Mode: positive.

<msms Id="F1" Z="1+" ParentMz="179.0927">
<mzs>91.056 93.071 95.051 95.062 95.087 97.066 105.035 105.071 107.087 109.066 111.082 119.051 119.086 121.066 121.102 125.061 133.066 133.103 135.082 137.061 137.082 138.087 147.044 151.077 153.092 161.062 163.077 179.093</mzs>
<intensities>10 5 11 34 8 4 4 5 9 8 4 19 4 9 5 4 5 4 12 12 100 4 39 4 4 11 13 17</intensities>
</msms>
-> Best ion formula, uncertain: C8H11N4O+. A better scan would help confirm this. RT = 20 s

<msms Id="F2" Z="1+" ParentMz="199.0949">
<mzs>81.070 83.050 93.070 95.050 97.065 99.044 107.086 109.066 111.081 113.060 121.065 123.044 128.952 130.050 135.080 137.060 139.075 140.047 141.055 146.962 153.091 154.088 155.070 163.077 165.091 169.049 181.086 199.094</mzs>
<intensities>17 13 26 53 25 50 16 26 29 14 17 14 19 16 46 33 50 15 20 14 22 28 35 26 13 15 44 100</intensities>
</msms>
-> Precursor loses H2O to 181.086. By mass alone: 155.070 C8H11O3+, 141.055 C7H9O3+, 130.050 C5H8NO3+, 123.044 C7H7O2+, 121.065 C8H9O+, 113.060 C6H9O2+, 111.081 C7H11O+, 107.086 C8H11+, 99.044 C5H7O2+, 97.065 C6H9O+, 95.050 C6H7O+, 93.070 C7H9+. RT = 38 s

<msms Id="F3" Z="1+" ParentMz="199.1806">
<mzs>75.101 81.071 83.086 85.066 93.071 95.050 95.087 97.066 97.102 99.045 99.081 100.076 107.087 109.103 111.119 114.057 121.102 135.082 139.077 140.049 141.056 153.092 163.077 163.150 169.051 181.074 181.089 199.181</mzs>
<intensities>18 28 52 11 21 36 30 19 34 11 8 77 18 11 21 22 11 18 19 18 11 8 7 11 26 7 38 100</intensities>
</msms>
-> Best ion formula, uncertain: C11H23N2O+. This spectrum alone may not be enough to confirm it. RT = 15 s

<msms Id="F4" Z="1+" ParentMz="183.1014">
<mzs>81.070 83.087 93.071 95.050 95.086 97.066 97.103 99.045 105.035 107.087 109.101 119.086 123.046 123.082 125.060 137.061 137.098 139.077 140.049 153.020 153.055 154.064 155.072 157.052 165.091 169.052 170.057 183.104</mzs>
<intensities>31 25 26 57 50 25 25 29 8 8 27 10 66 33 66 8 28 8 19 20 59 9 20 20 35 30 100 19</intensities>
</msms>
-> Best ion formula, uncertain: C10H15O3+. This spectrum alone may not be enough to confirm it. RT = 30 s

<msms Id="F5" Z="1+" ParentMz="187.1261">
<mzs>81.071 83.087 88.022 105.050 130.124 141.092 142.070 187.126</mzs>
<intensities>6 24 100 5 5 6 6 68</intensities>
<annotation>"" "" "C3H6NS+ (loss of C6H13N)" "" "" "" "" "C9H19N2S+ precursor"</annotation>
</msms>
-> Ion C9H19N2S+, likely [M+H]+ of C9H18N2S; structure open. A better scan would help confirm this. Confidence 0.86. RT = 23 s.
Possible structures for C9H18N2S [M+H]+ (probability): 3-cyclohexyl-1,1-dimethylthiourea, CN(C)C(=S)NC1CCCCC1 0.22 | 3-butyl-2,3,6,7-tetrahydro-1,4-thiazepin-5-amine, CCCCC1CSCCC(N)=N1 0.03 | none of these 0.75

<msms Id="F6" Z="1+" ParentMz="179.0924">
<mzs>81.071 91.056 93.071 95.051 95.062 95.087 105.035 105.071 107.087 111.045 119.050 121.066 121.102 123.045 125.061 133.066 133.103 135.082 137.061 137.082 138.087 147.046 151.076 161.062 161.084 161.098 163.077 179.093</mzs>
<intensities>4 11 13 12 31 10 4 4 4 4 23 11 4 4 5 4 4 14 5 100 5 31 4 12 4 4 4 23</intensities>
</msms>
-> Ion formula C8H11N4O+; adduct and structure open. This ion alone may not settle the call. RT = 25 s

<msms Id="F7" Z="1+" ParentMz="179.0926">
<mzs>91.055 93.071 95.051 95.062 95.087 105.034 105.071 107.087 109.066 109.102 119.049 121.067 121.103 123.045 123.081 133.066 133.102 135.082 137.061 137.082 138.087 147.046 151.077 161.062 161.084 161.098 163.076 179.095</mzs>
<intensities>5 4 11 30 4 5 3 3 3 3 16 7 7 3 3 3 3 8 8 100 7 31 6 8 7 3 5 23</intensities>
<annotation>"" "" "" "" "" "" "" "" "" "" "" "" "" "" "" "" "" "" "" "C6H9N4+ (loss of C2H2O)" "" "" "" "" "" "" "" "C8H11N4O+ precursor"</annotation>
</msms>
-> Best ion formula, uncertain: C8H11N4O+. A better scan would help confirm this. Confidence 0.78. RT = 15 s

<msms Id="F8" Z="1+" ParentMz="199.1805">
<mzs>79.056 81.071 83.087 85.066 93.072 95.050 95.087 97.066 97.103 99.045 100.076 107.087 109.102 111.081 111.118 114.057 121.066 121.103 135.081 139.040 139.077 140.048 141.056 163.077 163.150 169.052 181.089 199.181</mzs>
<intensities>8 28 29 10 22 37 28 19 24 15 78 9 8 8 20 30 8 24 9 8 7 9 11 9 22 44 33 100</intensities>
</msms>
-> Best ion formula, uncertain: C11H23N2O+. This spectrum alone may not be enough to confirm it. RT = 21 s

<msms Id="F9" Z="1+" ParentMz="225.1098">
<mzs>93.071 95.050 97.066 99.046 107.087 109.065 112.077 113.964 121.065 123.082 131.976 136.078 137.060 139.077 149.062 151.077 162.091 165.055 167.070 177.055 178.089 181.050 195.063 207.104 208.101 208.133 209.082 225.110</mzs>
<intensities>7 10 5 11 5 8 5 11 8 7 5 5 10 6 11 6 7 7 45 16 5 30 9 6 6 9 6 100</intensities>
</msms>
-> Not annotated. RT = 35 s

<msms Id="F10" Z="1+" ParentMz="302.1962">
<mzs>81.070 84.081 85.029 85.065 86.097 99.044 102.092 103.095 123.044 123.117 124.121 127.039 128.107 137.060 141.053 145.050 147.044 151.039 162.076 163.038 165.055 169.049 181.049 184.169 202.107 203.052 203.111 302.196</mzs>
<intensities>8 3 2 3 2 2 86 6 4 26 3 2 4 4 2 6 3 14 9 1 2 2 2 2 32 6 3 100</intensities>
<annotation>"C6H9+" "" "" "" "" "" "C5H12NO+" "" "C7H7O2+" "C9H15+" "" "" "C7H14NO+" "C8H9O2+" "" "C6H9O4+" "" "C8H7O3+" "C6H12NO4+" "" "" "" "" "" "C9H16NO4+" "" "" "C15H28NO5+ precursor"</annotation>
</msms>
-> Best ion formula, uncertain: C15H28NO5+. Confidence 0.66. RT = 36 s.
Possible structures for C15H27NO5 [M+H]+ (probability): CC1(C)CC(O)CC(C)(C)N1CCOC(=O)CCC(=O)O 0.41 | CC1(C)CC(OC(=O)CCC(=O)O)CC(C)(C)N1CCO 0.08 | none of these 0.51

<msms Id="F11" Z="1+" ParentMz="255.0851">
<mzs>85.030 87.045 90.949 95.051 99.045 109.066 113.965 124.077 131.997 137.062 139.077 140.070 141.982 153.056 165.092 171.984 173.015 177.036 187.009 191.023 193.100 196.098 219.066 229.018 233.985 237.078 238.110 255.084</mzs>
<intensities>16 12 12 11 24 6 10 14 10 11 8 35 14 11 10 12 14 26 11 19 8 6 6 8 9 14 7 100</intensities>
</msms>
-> Best ion formula, uncertain: C10H16NaO6+. This ion alone may not settle the call. RT = 33 s

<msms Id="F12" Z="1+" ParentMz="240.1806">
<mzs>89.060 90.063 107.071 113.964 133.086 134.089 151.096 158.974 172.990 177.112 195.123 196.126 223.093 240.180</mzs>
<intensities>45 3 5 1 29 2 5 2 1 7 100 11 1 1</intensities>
<annotation>"C4H9O2+" "" "C4H11O3+ (piece *OCCOCCO)" "" "" "" "C6H15O4+ (piece *OCCOCCOCCO)" "" "" "C8H17O4+ (loss of C2H9NO)" "C8H19O5+ (loss of C2H7N)" "" "" "C10H26NO5+ precursor"</annotation>
</msms>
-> Likely 3,6,9,12-Tetraoxatetradecan-1-ol, CCOCCOCCOCCOCCO (C10H22O5, [M+NH4]+). Likely class: Organooxygen compounds. Confidence 0.73. RT = 33 s.
Possible structures for C10H22O5 [M+NH4]+ (probability): 3,6,9,12-Tetraoxatetradecan-1-ol, CCOCCOCCOCCOCCO 0.73 | none of these 0.27

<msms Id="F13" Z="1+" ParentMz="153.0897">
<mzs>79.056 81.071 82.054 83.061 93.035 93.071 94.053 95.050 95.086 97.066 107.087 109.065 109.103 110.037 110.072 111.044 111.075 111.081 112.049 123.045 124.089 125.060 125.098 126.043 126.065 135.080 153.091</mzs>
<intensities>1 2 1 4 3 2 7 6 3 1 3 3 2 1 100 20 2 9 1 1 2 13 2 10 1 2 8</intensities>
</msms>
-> Ion C9H13O2+, likely [M+H]+ of C9H12O2; structure open. RT = 24 s

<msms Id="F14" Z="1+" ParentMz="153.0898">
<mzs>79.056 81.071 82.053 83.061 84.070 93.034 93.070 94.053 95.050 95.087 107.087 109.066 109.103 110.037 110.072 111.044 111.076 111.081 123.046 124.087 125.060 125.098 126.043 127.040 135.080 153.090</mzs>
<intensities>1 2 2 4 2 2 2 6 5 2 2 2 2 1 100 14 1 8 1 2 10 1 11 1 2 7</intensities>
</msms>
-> Ion C9H13O2+, likely [M+H]+ of C9H12O2; structure open. RT = 14 s

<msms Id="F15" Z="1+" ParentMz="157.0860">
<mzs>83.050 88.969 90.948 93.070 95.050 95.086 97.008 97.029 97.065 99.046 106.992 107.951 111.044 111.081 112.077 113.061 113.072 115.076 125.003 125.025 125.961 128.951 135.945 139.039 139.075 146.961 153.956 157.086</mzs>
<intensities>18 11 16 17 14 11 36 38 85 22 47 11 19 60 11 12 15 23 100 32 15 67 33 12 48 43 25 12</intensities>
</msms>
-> Ion C8H13O3+, likely [M+H]+ of C8H12O3; structure open. Some main peaks are unassigned, so the spectrum may be mixed. RT = 32 s

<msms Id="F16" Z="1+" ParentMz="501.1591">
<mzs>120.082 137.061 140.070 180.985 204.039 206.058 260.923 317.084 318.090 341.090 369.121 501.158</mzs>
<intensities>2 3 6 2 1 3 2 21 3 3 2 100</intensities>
<annotation>"" "" "" "" "" "C11H10O4+•" "" "C11H18NaO9+" "" "" "" "C20H30NaO13+ precursor"</annotation>
</msms>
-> Ion C20H30NaO13+, likely [M+Na]+ of C20H30O13; structure open. A better scan would help confirm this. Confidence 0.87. RT = 35 s

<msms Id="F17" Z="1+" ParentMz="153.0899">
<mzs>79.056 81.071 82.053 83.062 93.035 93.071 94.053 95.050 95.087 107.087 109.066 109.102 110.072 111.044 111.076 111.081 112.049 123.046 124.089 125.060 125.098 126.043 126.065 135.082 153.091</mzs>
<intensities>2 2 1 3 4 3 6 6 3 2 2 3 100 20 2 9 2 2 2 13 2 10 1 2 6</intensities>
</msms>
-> Ion C9H13O2+, likely [M+H]+ of C9H12O2; structure open. RT = 30 s

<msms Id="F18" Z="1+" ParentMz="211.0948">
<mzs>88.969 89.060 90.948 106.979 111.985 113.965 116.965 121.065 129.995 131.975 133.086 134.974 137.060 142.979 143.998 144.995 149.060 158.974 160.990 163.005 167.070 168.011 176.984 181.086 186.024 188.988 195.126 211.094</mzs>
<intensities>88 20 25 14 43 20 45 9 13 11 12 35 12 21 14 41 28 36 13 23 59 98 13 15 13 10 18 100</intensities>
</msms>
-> By mass alone: 133.086 C6H13O3+, 121.065 C8H9O+, 89.060 C4H9O2+. RT = 34 s

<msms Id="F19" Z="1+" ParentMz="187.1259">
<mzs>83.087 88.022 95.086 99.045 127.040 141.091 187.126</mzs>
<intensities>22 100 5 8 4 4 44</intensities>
<annotation>"" "C3H6NS+ (loss of C6H13N)" "C7H11+ (loss of C2H8N2S)" "" "" "" "C9H19N2S+ precursor"</annotation>
</msms>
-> Tentatively 3-cyclohexyl-1,1-dimethylthiourea, CN(C)C(=S)NC1CCCCC1 (C9H18N2S, [M+H]+). Confidence 0.65. RT = 29 s.
Possible structures for C9H18N2S [M+H]+ (probability): 3-cyclohexyl-1,1-dimethylthiourea, CN(C)C(=S)NC1CCCCC1 0.65 | none of these 0.35

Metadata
Source given for the study: Homo sapiens
Instrument: Q Exactive
Preparation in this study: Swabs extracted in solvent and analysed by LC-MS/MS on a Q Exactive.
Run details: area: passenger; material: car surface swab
Dataset: MS Group 3 through 3
Keywords: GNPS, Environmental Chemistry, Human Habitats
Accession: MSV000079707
